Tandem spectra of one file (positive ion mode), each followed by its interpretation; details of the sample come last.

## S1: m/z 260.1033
69.0451:44 (C3H5N2+); 84.0812:34; 110.0713:771 (C5H8N3+); 138.0662:999 (C6H8N3O+); 260.1029:794 (precursor)
What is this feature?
Ion formula probably C13H14N3O3+. RT 144 s.

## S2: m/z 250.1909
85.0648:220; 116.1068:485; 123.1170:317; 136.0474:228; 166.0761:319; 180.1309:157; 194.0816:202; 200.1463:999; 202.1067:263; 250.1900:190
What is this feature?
By mass alone: 123.1170 C9H15+, 116.1068 C6H14NO+, 85.0648 C5H9O+. Formula: undetermined. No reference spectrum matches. RT 145 s.

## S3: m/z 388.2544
66.9506:41; 84.8859:46; 87.0440:57 (C4H7O2+); 89.0597:999 (C4H9O2+); 120.0556:88; 133.0861:440 (C6H13O3+); 147.0769:140; 177.1113:116 (C8H17O4+); 371.2279:118 (C16H35O9+ (NH3 lost))
Identity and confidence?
Likely Octaethylene glycol, OCCOCCOCCOCCOCCOCCOCCOCCO (C16H34O9, [M+NH4]+). Class: Organooxygen compounds. RT 148 s.
Possible structures for C16H34O9 [M+NH4]+ (probability): Octaethylene glycol, OCCOCCOCCOCCOCCOCCOCCOCCO (89%); something else (11%)

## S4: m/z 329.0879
135.0661:100; 149.0233:43 (C8H5O3+); 163.0614:709 (C7H7N4O+); 242.0920:23; 245.1030:189 (C12H13N4O2+ (C3O3 lost)); 259.0837:22; 283.0839:43; 285.0980:999 (C14H13N4O3+ (CO2 lost)); 311.0883:60; 329.0887:291 (precursor)
Identity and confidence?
Ion formula probably C15H13N4O5+. RT 149 s.

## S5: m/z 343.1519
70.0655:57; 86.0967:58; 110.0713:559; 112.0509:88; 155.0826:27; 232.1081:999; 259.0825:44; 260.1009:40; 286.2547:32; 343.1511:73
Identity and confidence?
By mass alone: 112.0509 C4H6N3O+, 110.0713 C5H8N3+, 86.0967 C5H12N+, 70.0655 C4H8N+. Tentative formulas, best first: C16H19N6O3+ (score 0.13, explains 90%). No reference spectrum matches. RT 151 s.

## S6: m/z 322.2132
68.0159:27; 70.0654:32 (C4H8N+); 98.0600:532 (C5H8NO+); 126.0915:35 (C7H12NO+); 152.1071:385 (C9H14NO+); 206.8630:36; 234.7305:35; 237.1598:590 (C13H21N2O2+ (C4H7NO lost)); 317.3365:37; 322.2126:999 (precursor)
What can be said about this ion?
C17H28N3O3+; most likely C17H27N3O3 as [M+H]+. No structure assigned. RT 153 s.

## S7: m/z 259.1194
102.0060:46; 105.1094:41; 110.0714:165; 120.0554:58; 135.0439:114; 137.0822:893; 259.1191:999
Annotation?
By mass alone: 137.0822 C6H9N4+, 120.0554 C6H6N3+, 110.0714 C5H8N3+. Tentative formulas, best first: C13H15N4O2+ (score 0.08, explains 82%). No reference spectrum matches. RT 156 s.

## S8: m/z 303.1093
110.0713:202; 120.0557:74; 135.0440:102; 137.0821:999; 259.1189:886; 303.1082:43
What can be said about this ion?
Neutral losses: CO2 to 259.1189. By mass alone: 137.0821 C6H9N4+, 120.0557 C6H6N3+, 110.0713 C5H8N3+. Tentative formulas, best first: C14H15N4O4+ (score 0.43, explains 94%). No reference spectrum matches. RT 158 s.

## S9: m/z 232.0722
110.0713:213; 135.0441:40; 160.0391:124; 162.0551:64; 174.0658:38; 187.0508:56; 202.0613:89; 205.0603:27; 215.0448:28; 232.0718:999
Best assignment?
Neutral losses: NH3 to 215.0448, HCN to 205.0603, CH2O to 202.0613, CH3NO to 187.0508. Tentative formulas, best first: C11H10N3O3+ (score 0.89, explains 96%). Top candidate: [M+H]+ of C11H9N3O3. Assuming C11H10N3O3+: fragment formulas: 215.0448 C11H7N2O3+, 205.0603 C10H9N2O3+, 202.0613 C10H8N3O2+, 187.0508 C10H7N2O2+, 174.0658 C9H8N3O+, 162.0551 C9H8NO2+, 160.0391 C9H6NO2+, 135.0441 C8H7O2+. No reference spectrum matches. RT 159 s.

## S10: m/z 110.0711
56.0500:40 (C3H6N+ (C2H2N2 lost)); 68.0498:83 (C4H6N+ (CH2N2 lost)); 68.9432:16; 69.0451:538 (C3H5N2+ (C2H3N lost)); 77.9989:63; 83.0605:169 (C4H7N2+ (HCN lost)); 87.0041:479; 93.0451:35 (C5H5N2+ (NH3 lost)); 96.0092:50; 110.0713:999 (precursor)
Best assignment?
Ion formula probably C5H8N3+. RT 163 s.

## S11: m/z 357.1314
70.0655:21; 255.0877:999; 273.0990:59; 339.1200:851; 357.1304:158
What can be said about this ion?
Neutral losses: H2O to 339.1200. Formula: undetermined. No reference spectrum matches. RT 165 s.

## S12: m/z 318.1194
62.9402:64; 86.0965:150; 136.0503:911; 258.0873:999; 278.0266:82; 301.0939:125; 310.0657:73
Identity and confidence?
Neutral losses: NH3 to 301.0939. By mass alone: 86.0965 C5H12N+. Formula: undetermined. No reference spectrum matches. RT 166 s.

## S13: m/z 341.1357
70.0655:45 (C4H8N+); 80.9480:34; 115.9887:37; 121.0818:32; 135.0667:223 (C6H7N4+); 251.1700:45; 257.1031:674 (C13H13N4O2+ (C3H4N2O lost)); 341.1357:999 (precursor)
Best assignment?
Ion formula probably C16H17N6O3+. This scan alone may not settle the call. RT 168 s.
Possible structures for C16H16N6O3 [M+H]+ (probability): clathridimine, CN1C(=N)NC(=Nc2nc(Cc3ccc4c(c3)OCO4)cn2C)C1=O (16%); Cc1noc(CNc2ncc(Cc3ccc4c(c3)OCO4)c(N)n2)n1 (in silico) (3%); something else (81%)

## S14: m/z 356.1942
50.0152:14; 59.0442:18; 99.9547:17; 114.0243:17; 116.0699:27 (C5H10NO2+); 141.1020:17; 164.1069:67 (C10H14NO+); 271.1419:455 (C14H20N2NaO2+ (C4H7NO lost)); 356.1946:999 (precursor)
What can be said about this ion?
C18H27N3NaO3+; most likely C18H27N3O3 as [M+Na]+. No structure assigned. This ion alone may not settle the call. RT 170 s.

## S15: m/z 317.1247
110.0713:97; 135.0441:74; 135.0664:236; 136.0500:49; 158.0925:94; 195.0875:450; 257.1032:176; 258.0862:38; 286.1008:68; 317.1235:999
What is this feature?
Neutral losses: C2H4O2 to 257.1032. Tentative formulas, best first: C15H17N4O4+ (score 0.82, explains 67%). Top candidate: [M+H]+ of C15H16N4O4. Assuming C15H17N4O4+: assigned ions: 257.1032 C13H13N4O2+, 195.0875 C8H11N4O2+, 158.0925 C6H12N3O2+, 136.0500 C6H6N3O+, 135.0664 C6H7N4+, 135.0441 C8H7O2+, 110.0713 C5H8N3+. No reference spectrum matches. RT 172 s.

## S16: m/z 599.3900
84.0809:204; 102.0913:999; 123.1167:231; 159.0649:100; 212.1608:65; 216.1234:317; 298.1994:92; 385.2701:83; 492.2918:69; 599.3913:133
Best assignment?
By mass alone: 123.1167 C9H15+, 102.0913 C5H12NO+, 84.0809 C5H10N+. Formula: undetermined. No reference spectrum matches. RT 173 s.

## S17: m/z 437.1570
109.0508:30; 121.0508:322 (C5H5N4+); 179.0667:37; 191.0674:148 (C7H7N6O+); 215.0701:93 (C13H11O3+); 227.0702:68 (C14H11O3+); 317.1031:86 (C18H13N4O2+); 335.1137:413 (C18H15N4O3+); 405.1305:999 (C20H17N6O4+ (CH4O lost)); 437.1563:183 (precursor)
Best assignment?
Ion formula probably C21H21N6O5+. RT 175 s.

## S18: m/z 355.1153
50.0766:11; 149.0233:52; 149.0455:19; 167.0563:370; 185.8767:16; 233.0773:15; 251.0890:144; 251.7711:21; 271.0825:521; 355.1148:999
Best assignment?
By mass alone: 167.0563 C6H7N4O2+. Tentative formulas, best first: C16H15N6O4+ (score 0.30, explains 81%); C16H23N2O3S2+ (score 0.08, explains 85%). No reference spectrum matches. RT 178 s.

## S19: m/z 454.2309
72.0811:135 (C4H10N+); 97.0759:83 (C5H9N2+); 111.0917:145 (C6H11N2+); 114.1026:999 (C5H12N3+); 223.1310:99 (C11H20NaO3+); 257.1030:216 (C13H16NNaO3+•); 341.1357:295 (C18H22NaO5+); 395.1826:323 (C22H28NaO5+ (CH5N3 lost)); 437.2041:129 (C23H30N2NaO5+ (NH3 lost)); 454.2304:541 (precursor)
What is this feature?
Ion formula probably C23H33N3NaO5+. This ion alone may not settle the call. RT 179 s.

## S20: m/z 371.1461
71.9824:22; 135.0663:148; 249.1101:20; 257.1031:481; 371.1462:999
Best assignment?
By mass alone: 135.0663 C6H7N4+. Tentative formulas, best first: C17H19N6O4+ (score 0.42, explains 80%). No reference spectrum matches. RT 181 s.

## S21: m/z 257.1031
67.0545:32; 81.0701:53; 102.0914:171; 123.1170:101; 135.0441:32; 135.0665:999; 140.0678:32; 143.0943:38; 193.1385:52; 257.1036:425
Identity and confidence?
Tentative formulas, best first: C13H13N4O2+ (score 0.87, explains 62%). Top candidate: [M+H]+ of C13H12N4O2. Assuming C13H13N4O2+: assigned ions: 135.0665 C6H7N4+, 81.0701 C6H9+. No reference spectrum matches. RT 182 s.

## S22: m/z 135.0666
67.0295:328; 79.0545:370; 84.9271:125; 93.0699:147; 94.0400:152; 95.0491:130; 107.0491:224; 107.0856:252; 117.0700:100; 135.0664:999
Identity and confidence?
Ion formula C6H7N4+; adduct and structure open. RT 182 s.

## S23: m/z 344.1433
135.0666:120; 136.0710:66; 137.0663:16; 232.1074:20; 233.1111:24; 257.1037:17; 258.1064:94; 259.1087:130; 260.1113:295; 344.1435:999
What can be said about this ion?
By mass alone: 135.0666 C6H7N4+. Formula: undetermined. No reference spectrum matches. RT 190 s.

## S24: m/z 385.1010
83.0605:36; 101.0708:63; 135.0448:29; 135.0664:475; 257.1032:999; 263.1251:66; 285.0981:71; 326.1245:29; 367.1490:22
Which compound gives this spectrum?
By mass alone: 135.0664 C6H7N4+, 101.0708 C4H9N2O+. Formula: undetermined. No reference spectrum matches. RT 191 s.

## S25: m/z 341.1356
135.0664:262 (C6H7N4+); 219.0990:30 (C9H11N6O+); 257.1032:674 (C13H13N4O2+ (C3H4N2O lost)); 341.1356:999 (precursor)
Best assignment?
C16H17N6O3+; most likely C16H16N6O3 as [M+H]+. No structure assigned. RT 191 s.
Possible structures for C16H16N6O3 [M+H]+ (probability): clathridimine, CN1C(=N)NC(=Nc2nc(Cc3ccc4c(c3)OCO4)cn2C)C1=O (14%); Cc1noc(CNc2ncc(Cc3ccc4c(c3)OCO4)c(N)n2)n1 (in silico) (5%); something else (81%)

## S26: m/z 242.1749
58.0656:790 (C3H8N+); 81.0701:515 (C6H9+); 102.0914:999 (C5H12NO+); 123.1165:881 (C9H15+); 171.1250:708; 187.7845:307; 202.1074:304; 224.2008:347; 227.0686:362; 242.1749:590 (precursor)
Annotation?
Ion formula probably C13H24NO3+. RT 192 s.
Possible structures for C13H23NO3 [M+H]+ (probability): CC1(C)CC(OC(=O)C2CC2)CC(C)(C)N1O (17%); CC(=COC1CC(C)(C)NC(C)(C)C1)C(=O)O (3%); something else (80%)

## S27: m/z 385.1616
83.0604:14; 101.0707:20 (C4H9N2O+); 102.0915:13; 135.0665:170 (C6H7N4+); 257.1032:397 (C13H13N4O2+); 263.1240:24; 285.0976:29 (C14H13N4O3+); 326.1238:8; 367.1503:10; 385.1618:999 (precursor)
What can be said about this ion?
Ion formula probably C18H21N6O4+. RT 192 s.

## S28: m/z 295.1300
55.0547:45 (C4H7+); 57.0340:104 (C3H5O+); 67.0546:386 (C5H7+); 81.0700:813 (C6H9+); 88.0028:47; 98.9842:619; 123.1168:285 (C9H15+); 155.0104:999; 223.2451:47; 295.1283:227 (precursor)
Which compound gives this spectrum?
Ion formula probably C17H20NaO3+. This ion alone may not settle the call. RT 192 s.

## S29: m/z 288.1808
56.0500:29; 81.0699:26; 86.0598:115 (C4H8NO+); 116.0706:999 (C5H10NO2+); 214.9067:20; 231.0873:37; 232.0907:236; 257.0860:189; 271.1009:81; 288.1803:625 (precursor)
Best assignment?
Ion formula probably C14H26NO5+. RT 192 s.

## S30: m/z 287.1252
214.0602:69; 231.0876:999 (C11H11N4O2+ (C2H4N2 lost)); 256.0827:661 (C12H10N5O2+ (CH5N lost)); 270.0983:334 (C13H12N5O2+ (NH3 lost)); 287.1250:415 (precursor)
Best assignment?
Ion formula probably C13H15N6O2+. RT 193 s.

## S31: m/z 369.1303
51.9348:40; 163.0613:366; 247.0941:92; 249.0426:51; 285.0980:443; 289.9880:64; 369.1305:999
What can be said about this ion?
Tentative formulas, best first: C17H25N2O3S2+ (score 0.20, explains 70%). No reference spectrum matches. RT 196 s.

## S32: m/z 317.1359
60.0560:999; 60.9437:20; 110.0710:56; 136.0505:220; 153.9860:24; 211.0310:22; 226.0571:23; 232.1086:125 (C14H16O3+•); 258.0875:270; 269.8614:23
Identity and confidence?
Ion formula probably C16H22NaO5+. This ion alone may not settle the call. RT 198 s.

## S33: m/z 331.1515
57.0452:68 (C2H5N2+); 74.0715:999; 110.0713:77 (C5H8N3+); 136.0505:141 (C6H6N3O+); 232.1081:185 (C12H14N3O2+ (C3H5N3O lost)); 258.0874:135 (C13H12N3O3+ (C2H7N3 lost))
Annotation?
C15H19N6O3+; most likely C15H18N6O3 as [M+H]+. No structure assigned. RT 202 s.
Possible structures for C15H18N6O3 [M+H]+ (probability): CNC(N)=NC(=O)Nc1nc(Cc2ccc3c(c2)OCO3)cn1C (50%); CN(C(=N)N)C(=O)Nc1nc(Cc2ccc3c(c2)OCO3)cn1C (in silico) (6%); something else (44%)

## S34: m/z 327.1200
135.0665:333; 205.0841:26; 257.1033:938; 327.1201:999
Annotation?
Ion formula probably C17H20NaO5+. This ion alone may not settle the call. RT 202 s.

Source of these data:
Source given for the study: environmental samples
Acquired on: Q Exactive
Study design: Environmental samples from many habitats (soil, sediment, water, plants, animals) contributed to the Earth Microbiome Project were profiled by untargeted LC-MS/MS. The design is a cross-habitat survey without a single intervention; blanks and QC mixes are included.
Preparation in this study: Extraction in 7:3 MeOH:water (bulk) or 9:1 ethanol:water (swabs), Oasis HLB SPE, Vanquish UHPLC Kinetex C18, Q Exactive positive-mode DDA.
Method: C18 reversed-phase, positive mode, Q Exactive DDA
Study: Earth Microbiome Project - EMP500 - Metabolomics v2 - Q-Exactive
